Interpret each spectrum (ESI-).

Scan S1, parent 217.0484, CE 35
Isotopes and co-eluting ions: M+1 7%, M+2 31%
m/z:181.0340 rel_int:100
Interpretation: Ion formula probably C6H14ClO6-. A better scan would help confirm this. Some main peaks are unassigned, so the spectrum may be mixed. It comes off at 12.2 min.

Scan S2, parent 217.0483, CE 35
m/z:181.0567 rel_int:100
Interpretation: Ion formula probably C6H14ClO6-. A better scan would help confirm this. Some main peaks are unassigned, so the spectrum may be mixed. The spectrum may be mixed. It comes off at 12.2 min.

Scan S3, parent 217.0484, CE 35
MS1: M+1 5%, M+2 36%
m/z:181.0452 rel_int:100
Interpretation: Ion formula probably C6H14ClO6-. A better scan would help confirm this. Some main peaks are unassigned, so the spectrum may be mixed. It comes off at 12.2 min.

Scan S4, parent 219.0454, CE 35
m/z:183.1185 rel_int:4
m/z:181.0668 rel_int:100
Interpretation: Ion formula probably C6H14ClO6-. What was isolated is the M+2 isotope of that ion. It comes off at 12.3 min.

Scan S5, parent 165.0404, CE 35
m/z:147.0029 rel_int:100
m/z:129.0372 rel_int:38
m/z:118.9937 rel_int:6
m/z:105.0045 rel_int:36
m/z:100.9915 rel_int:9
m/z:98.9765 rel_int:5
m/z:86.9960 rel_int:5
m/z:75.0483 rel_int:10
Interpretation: Ion formula probably C5H9O6-. Some main peaks are unassigned, so the spectrum may be mixed. It comes off at 12.4 min.

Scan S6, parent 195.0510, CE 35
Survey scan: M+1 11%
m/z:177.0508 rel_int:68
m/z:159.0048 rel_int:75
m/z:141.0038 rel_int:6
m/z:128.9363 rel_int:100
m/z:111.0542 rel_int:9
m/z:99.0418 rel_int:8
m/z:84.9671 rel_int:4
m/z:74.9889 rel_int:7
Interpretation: Ion formula probably C6H11O7-. Some main peaks are unassigned, so the spectrum may be mixed. It comes off at 12.4 min.

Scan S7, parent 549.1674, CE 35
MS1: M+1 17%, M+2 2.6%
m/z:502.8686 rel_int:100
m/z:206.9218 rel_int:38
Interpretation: Ion formula probably C19H33O18-. A better scan would help confirm this. Some main peaks are unassigned, so the spectrum may be mixed. It comes off at 13.2 min.

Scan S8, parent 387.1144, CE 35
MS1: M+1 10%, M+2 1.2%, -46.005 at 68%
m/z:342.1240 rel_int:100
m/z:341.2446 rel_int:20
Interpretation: Ion formula probably C13H23O13-. A better scan would help confirm this. Some main peaks are unassigned, so the spectrum may be mixed. It comes off at 13.2 min.

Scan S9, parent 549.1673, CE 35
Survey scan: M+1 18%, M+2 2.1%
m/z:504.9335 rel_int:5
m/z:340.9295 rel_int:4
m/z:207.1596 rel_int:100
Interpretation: Ion formula probably C19H33O18-. It comes off at 13.2 min.
Annotated peaks: m/z 207.1596 C10H23O4-

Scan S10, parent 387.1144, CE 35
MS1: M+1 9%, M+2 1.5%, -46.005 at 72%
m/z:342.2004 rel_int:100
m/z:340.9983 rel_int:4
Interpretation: Ion formula probably C13H23O13-. A better scan would help confirm this. Some main peaks are unassigned, so the spectrum may be mixed. It comes off at 13.2 min.

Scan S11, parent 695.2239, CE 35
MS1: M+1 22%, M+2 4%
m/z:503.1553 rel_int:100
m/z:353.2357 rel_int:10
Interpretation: Ion formula probably C25H43O22-. A better scan would help confirm this. Some main peaks are unassigned, so the spectrum may be mixed. It comes off at 13.4 min.

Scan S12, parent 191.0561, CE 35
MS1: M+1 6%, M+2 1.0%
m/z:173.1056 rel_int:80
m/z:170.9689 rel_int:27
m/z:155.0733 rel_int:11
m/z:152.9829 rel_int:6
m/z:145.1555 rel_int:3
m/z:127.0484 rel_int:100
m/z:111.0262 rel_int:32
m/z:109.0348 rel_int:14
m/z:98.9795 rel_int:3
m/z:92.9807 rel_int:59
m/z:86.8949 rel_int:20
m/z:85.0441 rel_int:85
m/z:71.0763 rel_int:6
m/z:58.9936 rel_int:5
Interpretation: Ion formula probably C7H11O6-. A better scan would help confirm this. Some main peaks are unassigned, so the spectrum may be mixed. It comes off at 13.5 min.

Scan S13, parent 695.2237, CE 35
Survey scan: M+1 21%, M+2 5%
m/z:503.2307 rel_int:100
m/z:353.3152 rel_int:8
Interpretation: Ion formula probably C25H43O22-. A better scan would help confirm this. It comes off at 13.5 min.

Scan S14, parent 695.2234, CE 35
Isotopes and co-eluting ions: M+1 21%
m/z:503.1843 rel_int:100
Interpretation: Ion formula probably C25H43O22-. A better scan would help confirm this. It comes off at 13.5 min.

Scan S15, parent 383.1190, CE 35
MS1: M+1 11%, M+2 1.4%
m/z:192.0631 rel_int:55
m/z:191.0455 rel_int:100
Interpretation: Ion formula probably C14H23O12-. A better scan would help confirm this. Some main peaks are unassigned, so the spectrum may be mixed. It comes off at 13.5 min.

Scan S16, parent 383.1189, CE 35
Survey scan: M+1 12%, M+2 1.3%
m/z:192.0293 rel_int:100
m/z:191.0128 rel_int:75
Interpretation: Ion formula probably C14H23O12-. A better scan would help confirm this. It comes off at 13.5 min.

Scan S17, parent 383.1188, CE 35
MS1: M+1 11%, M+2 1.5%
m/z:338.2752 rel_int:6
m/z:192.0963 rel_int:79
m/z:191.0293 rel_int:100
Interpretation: Ion formula probably C14H23O12-. A better scan would help confirm this. Some main peaks are unassigned, so the spectrum may be mixed. It comes off at 13.6 min.

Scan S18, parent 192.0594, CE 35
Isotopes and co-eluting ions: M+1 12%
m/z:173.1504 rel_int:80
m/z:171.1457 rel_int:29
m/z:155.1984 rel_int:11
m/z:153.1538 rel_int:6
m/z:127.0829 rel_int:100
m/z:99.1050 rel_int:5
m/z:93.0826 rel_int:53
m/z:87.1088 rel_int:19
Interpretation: Ion formula probably C7H11O6-. What was isolated is the M+1 isotope of that ion. It comes off at 13.6 min.

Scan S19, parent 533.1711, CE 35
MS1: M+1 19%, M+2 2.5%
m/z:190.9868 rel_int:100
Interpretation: Ion formula probably C19H33O17-. A better scan would help confirm this. Some main peaks are unassigned, so the spectrum may be mixed. It comes off at 13.7 min.

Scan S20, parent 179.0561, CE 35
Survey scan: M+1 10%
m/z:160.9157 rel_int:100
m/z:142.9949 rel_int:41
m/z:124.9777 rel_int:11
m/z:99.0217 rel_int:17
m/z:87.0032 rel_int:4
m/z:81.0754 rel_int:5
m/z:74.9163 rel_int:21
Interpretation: Ion formula probably C6H11O6-. Some main peaks are unassigned, so the spectrum may be mixed. It comes off at 13.8 min.

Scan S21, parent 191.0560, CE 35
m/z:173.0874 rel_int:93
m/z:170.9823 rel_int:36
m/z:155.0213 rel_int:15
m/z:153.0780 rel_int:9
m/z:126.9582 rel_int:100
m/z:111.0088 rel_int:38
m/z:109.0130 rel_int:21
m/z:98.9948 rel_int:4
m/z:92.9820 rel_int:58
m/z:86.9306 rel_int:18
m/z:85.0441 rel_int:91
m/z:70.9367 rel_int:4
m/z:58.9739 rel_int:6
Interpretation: Ion formula probably C7H11O6-. Some main peaks are unassigned, so the spectrum may be mixed. The spectrum may be mixed. It comes off at 13.8 min.

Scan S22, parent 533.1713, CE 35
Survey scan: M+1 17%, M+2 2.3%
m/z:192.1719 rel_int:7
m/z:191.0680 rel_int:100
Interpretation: Ion formula probably C19H33O17-. A better scan would help confirm this. Some main peaks are unassigned, so the spectrum may be mixed. It comes off at 13.8 min.

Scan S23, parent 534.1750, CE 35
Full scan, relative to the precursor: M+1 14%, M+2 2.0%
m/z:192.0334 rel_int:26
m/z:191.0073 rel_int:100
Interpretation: Ion formula probably C19H33O17-. What was isolated is the M+1 isotope of that ion. It comes off at 13.8 min.

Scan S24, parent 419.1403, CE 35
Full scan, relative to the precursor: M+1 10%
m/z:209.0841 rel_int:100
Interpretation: Ion formula C14H27O14-; adduct and structure open. This ion alone may not settle the call. Some main peaks are unassigned, so the spectrum may be mixed. It comes off at 13.9 min.

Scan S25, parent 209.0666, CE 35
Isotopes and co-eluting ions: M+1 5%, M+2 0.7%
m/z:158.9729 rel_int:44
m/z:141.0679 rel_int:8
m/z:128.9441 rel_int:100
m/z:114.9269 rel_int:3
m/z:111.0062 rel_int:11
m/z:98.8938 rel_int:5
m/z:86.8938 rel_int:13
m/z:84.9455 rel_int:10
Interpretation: Ion formula probably C7H13O7-. Some main peaks are unassigned, so the spectrum may be mixed. It comes off at 13.9 min.

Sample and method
Listed for the study as a whole: Petroselinum crispum, blank sample
MS platform: LTQ-FT (Thermo Fisher Scientific)
Sample: organism: Petroselinum crispum; treatment: greenhouse grown, 34S labeled; tissue: shoot; cultivar: Paramount
Data set: LC-MS analysis of parsley
Accession: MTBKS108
